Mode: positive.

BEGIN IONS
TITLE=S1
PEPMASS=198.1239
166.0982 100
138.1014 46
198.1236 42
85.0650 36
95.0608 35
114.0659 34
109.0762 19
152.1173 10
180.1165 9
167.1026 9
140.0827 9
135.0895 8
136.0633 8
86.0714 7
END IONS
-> C9H16N3O2+; most likely C9H15N3O2 as [M+H]+. No structure assigned. Elutes at 28 s.
Annotated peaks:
- 85.0650: C5H9O+
- 86.0714: C3H8N3+
- 95.0608: C5H7N2+
- 109.0762: C6H9N2+ loss of C3H7NO2
- 114.0659: C4H8N3O+ loss of C5H8O
- 140.0827: C6H10N3O+ loss of C3H6O
- 166.0982: C8H12N3O+ loss of CH4O
- 198.1236: C9H16N3O2+ (precursor)

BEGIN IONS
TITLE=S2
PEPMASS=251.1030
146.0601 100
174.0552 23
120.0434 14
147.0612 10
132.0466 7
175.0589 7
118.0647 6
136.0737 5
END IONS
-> [M+H]+ of C12H14N2O4, probably 2-acetamido-4-(2-aminophenyl)-4-oxobutanoic acid, CC(=O)NC(CC(=O)c1ccccc1N)C(=O)O. Elutes at 187 s.
Structure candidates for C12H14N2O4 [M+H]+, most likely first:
- 2-acetamido-4-(2-aminophenyl)-4-oxobutanoic acid, CC(=O)NC(CC(=O)c1ccccc1N)C(=O)O 0.84
- none of these 0.16
Annotated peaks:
- 118.0647: C8H8N+
- 146.0601: C9H8NO+
- 174.0552: C10H8NO2+ loss of C2H7NO2

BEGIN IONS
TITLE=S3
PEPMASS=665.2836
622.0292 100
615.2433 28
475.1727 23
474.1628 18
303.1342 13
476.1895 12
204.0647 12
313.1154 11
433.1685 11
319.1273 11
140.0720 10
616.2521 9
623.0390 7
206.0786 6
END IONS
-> Tentative composition C34H41N4O10+. Elutes at 254 s.
Annotated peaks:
- 204.0647: C11H10NO3+
- 303.1342: C16H19N2O4+
- 319.1273: C13H21NO8+•
- 433.1685: C17H27N3O10+•
- 474.1628: C23H26N2O9+•
- 475.1727: C23H27N2O9+
- 476.1895: C22H28N4O8+•
- 615.2433: C33H35N4O8+ loss of CH6O2

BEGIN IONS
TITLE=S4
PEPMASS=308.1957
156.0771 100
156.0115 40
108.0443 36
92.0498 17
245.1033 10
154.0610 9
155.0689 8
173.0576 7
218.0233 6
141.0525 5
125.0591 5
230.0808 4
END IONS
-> Low-mass fragments fit 156.0771 C6H10N3O2+, 154.0610 C6H8N3O2+, 108.0443 C6H6NO+, 92.0498 C6H6N+. Elutes at 263 s.

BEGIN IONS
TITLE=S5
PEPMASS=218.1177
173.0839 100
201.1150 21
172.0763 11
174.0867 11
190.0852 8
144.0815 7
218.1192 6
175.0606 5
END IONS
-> C13H16NO2+; most likely C13H15NO2 as [M+H]+. No structure assigned. Elutes at 275 s.
Annotated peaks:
- 144.0815: C10H10N+ loss of C3H6O2
- 172.0763: C11H10NO+ loss of C2H6O
- 173.0839: C11H11NO+•
- 201.1150: C13H15NO+•
- 218.1192: C13H16NO2+ (precursor)

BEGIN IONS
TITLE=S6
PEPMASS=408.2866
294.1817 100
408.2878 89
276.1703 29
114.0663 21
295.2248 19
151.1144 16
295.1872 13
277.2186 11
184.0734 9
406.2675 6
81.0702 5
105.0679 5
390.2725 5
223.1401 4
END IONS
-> Formula candidates: C22H38N3O4+ 0.70. Top candidate: [M+H]+ of C22H37N3O4. Under C22H38N3O4+: fragment formulas: 294.1817 C15H24N3O3+, 276.1703 C15H22N3O2+, 114.0663 C4H8N3O+, 81.0702 C6H9+. Elutes at 312 s.

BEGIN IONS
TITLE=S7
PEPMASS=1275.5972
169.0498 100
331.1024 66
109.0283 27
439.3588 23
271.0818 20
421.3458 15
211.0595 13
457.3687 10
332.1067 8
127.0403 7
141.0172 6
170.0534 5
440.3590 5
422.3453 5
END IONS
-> Likely Soyasaponin Af, CC(=O)OCC1OC(OC2C(O)COC(OC3C(O)C(C)(C)CC4C5=CCC6C7(C)CCC(OC8OC(C(=O)O)C(O)C(O)C8OC8OC(CO)C(O)C(O)C8O)C(C)(CO)C7CCC6(C)C5(C)CCC43C)C2O)C(OC(C)=O)C(OC(C)=O)C1OC(C)=O or a close isomer (C61H94O28, [M+H]+). Class: Organooxygen compounds. Elutes at 334 s.
Structure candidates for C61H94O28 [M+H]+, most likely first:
- Soyasaponin Af, CC(=O)OCC1OC(OC2C(O)COC(OC3C(O)C(C)(C)CC4C5=CCC6C7(C)CCC(OC8OC(C(=O)O)C(O)C(O)C8OC8OC(CO)C(O)C(O)C8O)C(C)(CO)C7CCC6(C)C5(C)CCC43C)C2O)C(OC(C)=O)C(OC(C)=O)C1OC(C)=O 0.78
- none of these 0.22
Annotated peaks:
- 109.0283: C6H5O2+
- 169.0498: C8H9O4+
- 211.0595: C10H11O5+
- 271.0818: C12H15O7+
- 331.1024: C14H19O9+
- 421.3458: C30H45O+
- 439.3588: C30H47O2+
- 457.3687: C30H49O3+

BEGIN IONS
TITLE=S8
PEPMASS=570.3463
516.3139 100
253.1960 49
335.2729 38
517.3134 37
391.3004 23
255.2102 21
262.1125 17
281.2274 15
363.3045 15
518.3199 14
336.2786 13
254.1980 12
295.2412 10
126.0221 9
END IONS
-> C30H52NO7S+; most likely C30H51NO7S as [M+H]+. No structure assigned. Elutes at 334 s.
Structure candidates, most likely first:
- CC(C=CC(C)C1CCC2C3C(O)CC4CC(O)CCC4(C)C3CC(O)C12C)C(C)C(=O)NCCS(=O)(=O)O as [M+H]+ (in silico) 0.10
- CC(CCC(C)(O)C(C)C(=O)NCCS(=O)(=O)O)C1CCC2C3C(O)CC4CC(O)CCC4(C)C3CC(O)C12C as [M+H-H2O]+ (in silico) 0.04
- none of these 0.86
Annotated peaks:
- 126.0221: C2H8NO3S+
- 253.1960: C19H25+
- 255.2102: C19H27+
- 281.2274: C21H29+
- 295.2412: C22H31+
- 363.3045: C27H39+
- 391.3004: C28H39O+
- 516.3139: C30H46NO4S+ loss of 3 H2O

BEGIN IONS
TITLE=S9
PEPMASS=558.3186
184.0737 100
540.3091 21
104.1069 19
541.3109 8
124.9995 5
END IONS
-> C28H49NO8P+; most likely C28H48NO8P as [M+H]+. No structure assigned. Elutes at 340 s.
Annotated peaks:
- 104.1069: C5H14NO+
- 124.9995: C2H6O4P+
- 184.0737: C5H15NO4P+
- 540.3091: C28H47NO7P+ loss of H2O

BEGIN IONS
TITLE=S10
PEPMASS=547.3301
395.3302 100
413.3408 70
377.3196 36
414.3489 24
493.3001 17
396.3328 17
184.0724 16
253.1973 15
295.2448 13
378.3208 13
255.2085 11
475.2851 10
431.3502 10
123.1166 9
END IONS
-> C28H51O8S+; most likely C28H50O8S as [M+H]+. No structure assigned. Elutes at 341 s.

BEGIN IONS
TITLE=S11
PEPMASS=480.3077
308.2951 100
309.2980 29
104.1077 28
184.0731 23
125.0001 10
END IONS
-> Tentatively GP-NAE 18:1, CCCCCCCCC=CCCCCCCCC(=O)NCCOP(=O)(O)OCC(O)CO or a related isomer (C23H46NO7P, [M+H]+). Class: Glycerophospholipids. Elutes at 414 s.
Structure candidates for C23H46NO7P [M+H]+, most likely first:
- GP-NAE 18:1, CCCCCCCCC=CCCCCCCCC(=O)NCCOP(=O)(O)OCC(O)CO 0.60
- none of these 0.40
Annotated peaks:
- 104.1077: C5H14NO+
- 125.0001: C2H6O4P+
- 184.0731: C5H15NO4P+
- 308.2951: C20H38NO+

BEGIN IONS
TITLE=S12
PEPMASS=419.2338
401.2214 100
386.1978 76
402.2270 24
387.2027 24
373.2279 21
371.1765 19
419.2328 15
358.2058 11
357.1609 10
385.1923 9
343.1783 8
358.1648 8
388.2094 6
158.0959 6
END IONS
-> C26H31N2O3+; most likely C26H30N2O3 as [M+H]+. No structure assigned. Elutes at 418 s.
Annotated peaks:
- 158.0959: C11H12N+
- 357.1609: C23H21N2O2+ loss of C3H10O
- 371.1765: C24H23N2O2+ loss of C2H8O
- 373.2279: C25H29N2O+ loss of CH2O2
- 385.1923: C25H25N2O2+ loss of CH6O
- 386.1978: C25H26N2O2+•
- 401.2214: C26H29N2O2+ loss of H2O
- 419.2328: C26H31N2O3+ (precursor)

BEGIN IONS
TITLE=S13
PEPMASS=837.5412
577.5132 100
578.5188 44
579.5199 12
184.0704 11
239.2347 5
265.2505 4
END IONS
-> Probably PI 34:2, C43H79O13P, as [M+H]+. The selected precursor is its M+2 isotope peak. Elutes at 554 s.

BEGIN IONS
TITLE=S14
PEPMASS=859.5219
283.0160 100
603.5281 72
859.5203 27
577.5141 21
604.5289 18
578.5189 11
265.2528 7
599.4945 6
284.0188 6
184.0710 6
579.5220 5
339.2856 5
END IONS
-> Probably PI 34:2, C43H79O13P, as [M+Na]+. The selected precursor is its M+2 isotope peak. Elutes at 591 s.

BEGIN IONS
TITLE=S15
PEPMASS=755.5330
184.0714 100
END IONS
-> Tentative composition C41H76N2O8P+. This ion alone may not settle the call. Elutes at 592 s.

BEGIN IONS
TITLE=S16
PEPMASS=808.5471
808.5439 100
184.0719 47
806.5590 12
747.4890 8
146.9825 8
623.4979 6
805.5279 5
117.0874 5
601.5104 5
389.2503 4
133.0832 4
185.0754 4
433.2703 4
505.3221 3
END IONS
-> Tentative composition C43H80NNaO9P+. This ion alone may not settle the call. Elutes at 601 s.

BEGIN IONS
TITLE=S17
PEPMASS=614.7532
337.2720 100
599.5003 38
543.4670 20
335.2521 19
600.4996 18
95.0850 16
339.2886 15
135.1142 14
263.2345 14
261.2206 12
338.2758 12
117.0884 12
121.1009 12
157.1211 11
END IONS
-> Low-mass fragments fit 121.1009 C9H13+, 95.0850 C7H11+. Elutes at 615 s.

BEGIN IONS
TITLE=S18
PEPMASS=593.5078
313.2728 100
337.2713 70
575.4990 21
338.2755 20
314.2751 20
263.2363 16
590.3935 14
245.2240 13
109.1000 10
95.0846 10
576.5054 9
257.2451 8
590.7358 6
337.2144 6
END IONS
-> Unknown. Elutes at 636 s.

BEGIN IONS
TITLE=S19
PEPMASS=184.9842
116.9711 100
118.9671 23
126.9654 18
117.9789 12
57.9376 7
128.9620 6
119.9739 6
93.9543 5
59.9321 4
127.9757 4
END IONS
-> Likely inorganic or metal-containing ion. Elutes at 728 s.

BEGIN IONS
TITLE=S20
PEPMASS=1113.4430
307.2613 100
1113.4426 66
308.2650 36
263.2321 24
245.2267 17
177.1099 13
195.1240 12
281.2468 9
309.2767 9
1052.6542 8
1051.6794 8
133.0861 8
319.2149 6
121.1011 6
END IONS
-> Low-mass fragments fit 133.0861 C6H13O3+, 121.1011 C9H13+. Elutes at 750 s.

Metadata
Source given for the study: food metagenome
Mass spectrometer: maXis
Run details: material: food and beverage; extract: ethanol; method: C18 RP-UHPLC, Bruker maXis Impact Q-TOF, positive mode LC-MS/MS
Dataset: Global Foodomics dataset 3500
Tags: food
